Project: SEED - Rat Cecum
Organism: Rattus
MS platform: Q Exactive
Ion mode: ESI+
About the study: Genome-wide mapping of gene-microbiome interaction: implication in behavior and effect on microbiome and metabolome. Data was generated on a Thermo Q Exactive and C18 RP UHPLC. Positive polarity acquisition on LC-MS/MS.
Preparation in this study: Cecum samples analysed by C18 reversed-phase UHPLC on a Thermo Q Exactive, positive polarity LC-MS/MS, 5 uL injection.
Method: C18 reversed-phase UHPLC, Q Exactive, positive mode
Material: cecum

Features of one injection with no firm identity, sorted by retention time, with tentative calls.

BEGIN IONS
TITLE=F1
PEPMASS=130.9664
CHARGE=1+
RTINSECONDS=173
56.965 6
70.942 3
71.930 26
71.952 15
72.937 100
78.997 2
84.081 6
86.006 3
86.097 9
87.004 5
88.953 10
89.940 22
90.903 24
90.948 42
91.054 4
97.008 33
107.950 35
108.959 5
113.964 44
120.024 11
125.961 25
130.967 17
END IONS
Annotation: Likely inorganic or metal-containing ion.

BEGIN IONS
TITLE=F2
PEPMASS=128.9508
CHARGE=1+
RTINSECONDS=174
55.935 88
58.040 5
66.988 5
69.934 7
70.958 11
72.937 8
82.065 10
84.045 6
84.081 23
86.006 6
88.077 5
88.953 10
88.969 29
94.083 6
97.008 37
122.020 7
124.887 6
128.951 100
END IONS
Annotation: Likely inorganic or metal-containing ion.

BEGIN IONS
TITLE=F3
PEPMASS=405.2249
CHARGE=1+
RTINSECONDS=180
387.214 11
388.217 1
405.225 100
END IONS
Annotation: Likely formula C21H34O6 ([M+Na]+, ion C21H34NaO6+).
Assigned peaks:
- 387.214 = C21H32NaO5+ (loss of H2O)
- 405.225 = precursor
Structure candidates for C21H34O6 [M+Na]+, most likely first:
- Sarcostin, CC(O)C1(O)CCC2(O)C3(O)CC=C4CC(O)CCC4(C)C3CC(O)C12C, p=16%
- CC(O)C1(O)CCC2(O)C3CC=C4CC(O)CCC4(C)C3C(O)C2(O)C1C, p=3%
- none of these, p=81%

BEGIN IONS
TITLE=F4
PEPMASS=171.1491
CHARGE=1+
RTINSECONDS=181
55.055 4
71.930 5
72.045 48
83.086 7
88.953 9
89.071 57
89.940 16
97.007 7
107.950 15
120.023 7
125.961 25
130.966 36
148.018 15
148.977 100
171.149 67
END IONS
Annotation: Tentative composition C9H19N2O+. Some main peaks are unassigned, so the spectrum may be mixed.

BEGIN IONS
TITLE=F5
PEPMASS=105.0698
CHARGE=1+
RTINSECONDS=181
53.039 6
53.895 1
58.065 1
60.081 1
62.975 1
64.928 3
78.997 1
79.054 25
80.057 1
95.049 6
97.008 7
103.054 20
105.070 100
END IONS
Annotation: Composition C8H9+; not identified further. This scan alone may not settle the call.

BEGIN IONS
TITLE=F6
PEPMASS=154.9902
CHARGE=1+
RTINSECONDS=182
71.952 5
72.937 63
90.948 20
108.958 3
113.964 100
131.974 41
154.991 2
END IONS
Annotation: Likely inorganic or metal-containing ion.

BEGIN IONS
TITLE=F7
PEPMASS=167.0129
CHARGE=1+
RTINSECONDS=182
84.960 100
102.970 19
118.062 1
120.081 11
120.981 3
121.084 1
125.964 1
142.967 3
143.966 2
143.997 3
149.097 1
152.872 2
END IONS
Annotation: Reads as calcium adduct ion (CaC5H7N2O2+).

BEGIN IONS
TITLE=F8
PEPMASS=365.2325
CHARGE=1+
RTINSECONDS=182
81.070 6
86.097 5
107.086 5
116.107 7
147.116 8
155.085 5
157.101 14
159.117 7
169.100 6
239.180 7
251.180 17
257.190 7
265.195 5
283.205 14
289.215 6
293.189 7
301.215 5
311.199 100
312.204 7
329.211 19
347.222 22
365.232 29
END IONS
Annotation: Likely formula C21H32O5 ([M+H]+, ion C21H33O5+).

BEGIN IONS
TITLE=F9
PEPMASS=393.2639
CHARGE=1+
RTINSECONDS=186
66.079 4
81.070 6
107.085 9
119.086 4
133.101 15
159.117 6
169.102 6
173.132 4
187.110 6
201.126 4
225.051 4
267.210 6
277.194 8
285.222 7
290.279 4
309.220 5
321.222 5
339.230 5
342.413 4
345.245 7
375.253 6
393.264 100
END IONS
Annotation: Tentative composition C23H37O5+. This scan alone may not settle the call.
Assigned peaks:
- 81.070 = C6H9+
- 107.085 = C8H11+
- 119.086 = C9H11+
- 133.101 = C10H13+
- 159.117 = C12H15+
- 169.102 = C13H13+
- 173.132 = C13H17+
- 267.210 = C20H27+
- 277.194 = C21H25+
- 285.222 = C20H29O+
- 321.222 = C23H29O+ (loss of H8O4)
- 375.253 = C23H35O4+ (loss of H2O)
- 393.264 = precursor

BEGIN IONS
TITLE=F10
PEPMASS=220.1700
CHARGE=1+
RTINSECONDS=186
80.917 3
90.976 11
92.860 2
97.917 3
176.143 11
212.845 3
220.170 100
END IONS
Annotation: Tentative composition C14H22NO+. This scan alone may not settle the call.

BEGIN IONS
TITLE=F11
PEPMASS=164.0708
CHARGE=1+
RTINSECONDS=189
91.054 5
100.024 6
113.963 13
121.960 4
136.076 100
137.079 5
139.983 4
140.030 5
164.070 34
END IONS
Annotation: Composition C9H10NO2+; not identified further. This scan alone may not settle the call.
Assigned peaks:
- 91.054 = C7H7+ (loss of C2H3NO2)
- 136.076 = C8H10NO+ (loss of CO)
- 164.070 = precursor
Structure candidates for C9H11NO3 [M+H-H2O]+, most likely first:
- Tyrosine, NC(Cc1ccc(O)cc1)C(=O)O, p=25%
- none of these, p=75%

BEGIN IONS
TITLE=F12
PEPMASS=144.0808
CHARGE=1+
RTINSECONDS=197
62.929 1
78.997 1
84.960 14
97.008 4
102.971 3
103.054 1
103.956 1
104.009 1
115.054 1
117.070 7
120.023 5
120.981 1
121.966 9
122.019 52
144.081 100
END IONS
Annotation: Composition C10H10N+; not identified further. Possibly formed in the source.

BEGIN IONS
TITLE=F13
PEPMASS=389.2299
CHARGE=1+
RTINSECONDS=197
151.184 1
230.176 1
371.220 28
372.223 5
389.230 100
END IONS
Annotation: Likely formula C21H34O5 ([M+Na]+, ion C21H34NaO5+).
Assigned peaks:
- 371.220 = C21H32NaO4+ (loss of H2O)
- 389.230 = precursor
Structure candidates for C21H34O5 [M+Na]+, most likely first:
- Arbaprostil, CCCCCC(C)(O)C=CC1C(O)CC(=O)C1CC=CCCCC(=O)O, p=44%
- 15(R)-15-methyl Prostaglandin D2, CCCCCC(C)(O)C=CC1C(=O)CC(O)C1CC=CCCCC(=O)O, p=8%
- CCCCC(C)C(O)C=CC1C(O)CC(=O)C1CC=CCCCC(=O)O, p=8%
- CCCCCC(O)C=C(C)C1C(O)CC(=O)C1CC=CCCCC(=O)O, p=4%
- none of these, p=36%

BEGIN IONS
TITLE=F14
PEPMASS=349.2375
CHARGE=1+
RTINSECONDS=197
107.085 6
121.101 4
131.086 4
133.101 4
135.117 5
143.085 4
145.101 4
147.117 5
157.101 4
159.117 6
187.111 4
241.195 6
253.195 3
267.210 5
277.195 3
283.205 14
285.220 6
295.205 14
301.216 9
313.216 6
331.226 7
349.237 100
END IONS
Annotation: [M+H]+ of C21H32O4; best candidate, uncertain: Alfadolone, CC12CC(=O)C3C(CCC4CC(O)CCC43C)C1CCC2C(=O)CO.
Assigned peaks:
- 107.085 = C8H11+
- 121.101 = C9H13+
- 131.086 = C10H11+
- 133.101 = C10H13+
- 135.117 = C10H15+
- 143.085 = C11H11+
- 145.101 = C11H13+
- 147.117 = C11H15+
- 157.101 = C12H13+
- 159.117 = C12H15+
- 187.111 = C13H15O+
- 241.195 = C18H25+
- 253.195 = C19H25+ (loss of C2H8O4)
- 267.210 = C20H27+ (loss of CH6O4)
- 277.195 = C21H25+ (loss of H8O4)
- 283.205 = C20H27O+ (loss of CH6O3)
- 295.205 = C21H27O+ (loss of 3 H2O)
- 301.216 = C20H29O2+ (loss of CH4O2)
- 313.216 = C21H29O2+ (loss of 2 H2O)
- 331.226 = C21H31O3+ (loss of H2O)
- 349.237 = precursor
Structure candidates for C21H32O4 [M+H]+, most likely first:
- Alfadolone, CC12CC(=O)C3C(CCC4CC(O)CCC43C)C1CCC2C(=O)CO, p=61%
- CC(=O)C1(O)CCC2C3CCC4CC(O)CCC4(C)C3C(=O)CC21C, p=7%
- CC12CCCCC1CCC1C2C2CC3(C(O)O2)C(C(=O)CO)CCC13, p=5%
- CC12CCC(O)CC1CCC1C2C(=O)CC2(C)C1CCC(=O)C2(C)O, p=4%
- none of these, p=23%

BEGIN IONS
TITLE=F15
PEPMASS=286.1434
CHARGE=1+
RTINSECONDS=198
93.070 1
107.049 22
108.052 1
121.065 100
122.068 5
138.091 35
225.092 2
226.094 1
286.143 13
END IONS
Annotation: [M+H]+ of C17H19NO3, probably 3-(4-hydroxyphenyl)-N-[2-(4-hydroxyphenyl)ethyl]propanamide, O=C(CCc1ccc(O)cc1)NCCc1ccc(O)cc1.
Assigned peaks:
- 107.049 = C7H7O+ hydroxybenzyl
- 121.065 = C8H9O+
- 138.091 = C8H12NO+
- 286.143 = precursor
Structure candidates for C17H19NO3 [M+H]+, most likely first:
- 3-(4-hydroxyphenyl)-N-[2-(4-hydroxyphenyl)ethyl]propanamide, O=C(CCc1ccc(O)cc1)NCCc1ccc(O)cc1, p=72%
- none of these, p=28%

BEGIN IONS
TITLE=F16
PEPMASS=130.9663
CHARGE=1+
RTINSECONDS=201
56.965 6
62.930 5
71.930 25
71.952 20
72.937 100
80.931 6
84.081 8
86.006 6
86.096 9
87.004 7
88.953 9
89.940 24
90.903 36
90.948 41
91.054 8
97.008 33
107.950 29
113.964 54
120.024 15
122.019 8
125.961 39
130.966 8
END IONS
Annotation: Likely inorganic or metal-containing ion.

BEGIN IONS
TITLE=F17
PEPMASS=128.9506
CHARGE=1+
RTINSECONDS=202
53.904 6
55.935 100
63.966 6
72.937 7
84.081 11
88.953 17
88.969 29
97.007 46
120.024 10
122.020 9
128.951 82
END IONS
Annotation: Likely inorganic or metal-containing ion.

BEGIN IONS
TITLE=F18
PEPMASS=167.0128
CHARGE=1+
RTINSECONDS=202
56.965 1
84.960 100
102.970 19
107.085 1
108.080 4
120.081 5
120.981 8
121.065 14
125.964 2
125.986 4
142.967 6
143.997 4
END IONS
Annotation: Reads as calcium adduct ion (CaC5H7N2O2+).

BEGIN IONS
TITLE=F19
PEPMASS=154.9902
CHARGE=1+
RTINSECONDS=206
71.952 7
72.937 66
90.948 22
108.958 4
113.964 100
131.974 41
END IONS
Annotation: Likely inorganic or metal-containing ion.

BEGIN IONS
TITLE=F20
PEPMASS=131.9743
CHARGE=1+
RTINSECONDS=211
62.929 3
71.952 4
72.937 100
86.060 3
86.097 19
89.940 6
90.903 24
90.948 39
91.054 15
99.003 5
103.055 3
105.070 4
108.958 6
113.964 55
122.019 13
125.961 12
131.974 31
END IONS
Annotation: Likely inorganic or metal-containing ion.

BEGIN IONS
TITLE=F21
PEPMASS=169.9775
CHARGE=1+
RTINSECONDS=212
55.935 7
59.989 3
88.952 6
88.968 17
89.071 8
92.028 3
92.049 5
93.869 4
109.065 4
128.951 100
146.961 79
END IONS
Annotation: Likely inorganic or metal-containing ion.

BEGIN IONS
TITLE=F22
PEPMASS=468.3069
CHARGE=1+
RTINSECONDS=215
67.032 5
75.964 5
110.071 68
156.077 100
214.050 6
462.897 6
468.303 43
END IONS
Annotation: Tentative composition C24H42N3O6+.
Assigned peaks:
- 110.071 = C5H8N3+
- 156.077 = C6H10N3O2+
- 214.050 = C12H8NO3+
- 468.303 = precursor
Structure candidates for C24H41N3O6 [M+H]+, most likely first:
- CCCCCCCCC1OOC(CCCCCCCC(=O)NC(Cc2cnc[nH]2)C(=O)O)O1 (in silico), p=11%
- none of these, p=89%
